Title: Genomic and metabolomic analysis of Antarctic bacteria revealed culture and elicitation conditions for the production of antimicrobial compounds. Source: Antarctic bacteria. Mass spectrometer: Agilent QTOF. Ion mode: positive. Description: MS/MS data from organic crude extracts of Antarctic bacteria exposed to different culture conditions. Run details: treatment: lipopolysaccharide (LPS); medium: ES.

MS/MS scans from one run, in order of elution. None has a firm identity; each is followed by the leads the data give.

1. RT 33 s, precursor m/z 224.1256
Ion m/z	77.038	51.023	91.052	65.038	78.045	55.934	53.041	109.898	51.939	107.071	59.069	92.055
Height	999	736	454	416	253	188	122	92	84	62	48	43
assignment	C6H5+	C4H3+	-	C5H5+	-	-	-	-	-	C4H11O3+	-	-
Result: Best ion formula, uncertain: C12H18NO3+. A better scan would help confirm this. Confidence 0.90.

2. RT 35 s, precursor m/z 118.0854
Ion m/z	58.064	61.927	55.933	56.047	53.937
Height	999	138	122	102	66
assignment	C3H8N+ loss of C2H4O2	-	-	-	-
Result: Ion formula C5H12NO2+; adduct and structure open. A better scan would help confirm this. Confidence 0.98.

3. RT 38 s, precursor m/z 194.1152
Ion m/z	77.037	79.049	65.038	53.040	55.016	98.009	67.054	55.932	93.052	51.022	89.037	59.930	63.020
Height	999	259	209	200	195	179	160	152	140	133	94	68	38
assignment	C6H5+	-	C5H5+	C4H5+	C3H3O+	-	C5H7+	-	-	C4H3+	C7H5+	-	-
Result: Best ion formula, uncertain: C11H16NO2+. Confidence 0.79.

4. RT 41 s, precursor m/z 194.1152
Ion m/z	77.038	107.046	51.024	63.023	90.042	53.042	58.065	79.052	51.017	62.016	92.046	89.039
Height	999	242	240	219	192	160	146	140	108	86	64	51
assignment	C6H5+	-	C4H3+	C5H3+	-	-	C3H8N+	-	-	-	-	C7H5+
Result: Ion formula C11H16NO2+; adduct and structure open. A better scan would help confirm this. Confidence 0.90.
Possible structures (probability): 0.17 (4-carboxyphenyl)methyl-trimethylazanium, C[N+](C)(C)Cc1ccc(C(=O)O)cc1 as [M]+ | 0.07 (3-carboxyphenyl)methyl-trimethylazanium, C[N+](C)(C)Cc1cccc(C(=O)O)c1 as [M]+ | 0.04 3,4-Methylenedioxy-N-methylamphetamine (MDMA), CNC(C)Cc1ccc2c(c1)OCO2 as [M+H]+ | 0.72 not listed

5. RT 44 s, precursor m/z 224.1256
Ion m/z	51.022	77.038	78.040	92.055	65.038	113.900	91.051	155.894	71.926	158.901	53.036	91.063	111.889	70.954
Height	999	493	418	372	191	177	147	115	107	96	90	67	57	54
assignment	C4H3+	C6H5+	-	-	C5H5+	-	-	-	-	-	-	-	-	-
Result: Ion formula C12H18NO3+; adduct and structure open. A better scan would help confirm this. Confidence 0.97.

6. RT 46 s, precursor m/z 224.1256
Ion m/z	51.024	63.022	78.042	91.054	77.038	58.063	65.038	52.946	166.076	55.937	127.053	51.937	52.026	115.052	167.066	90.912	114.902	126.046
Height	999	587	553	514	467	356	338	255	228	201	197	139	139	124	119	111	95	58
assignment	C4H3+	C5H3+	-	C7H7+	C6H5+	C3H8N+	C5H5+	-	-	-	C10H7+ loss of C2H11NO3	-	-	-	-	-	-	-
Result: Ion formula C12H18NO3+; adduct and structure open. A better scan would help confirm this. Confidence 0.91.

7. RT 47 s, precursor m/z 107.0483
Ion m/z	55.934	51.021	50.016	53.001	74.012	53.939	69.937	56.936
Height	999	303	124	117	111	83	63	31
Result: Ion formula C7H7O+; adduct and structure open. A better scan would help confirm this. Some main peaks are unassigned, so the spectrum may be mixed.

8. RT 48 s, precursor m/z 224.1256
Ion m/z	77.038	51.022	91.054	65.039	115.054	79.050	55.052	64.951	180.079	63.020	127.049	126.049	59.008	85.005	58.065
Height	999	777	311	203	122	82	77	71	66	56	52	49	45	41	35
assignment	C6H5+	C4H3+	C7H7+	C5H5+	C9H7+	-	-	-	-	-	-	-	-	-	-
Result: Best ion formula, uncertain: C12H18NO3+. A better scan would help confirm this. Confidence 0.84.
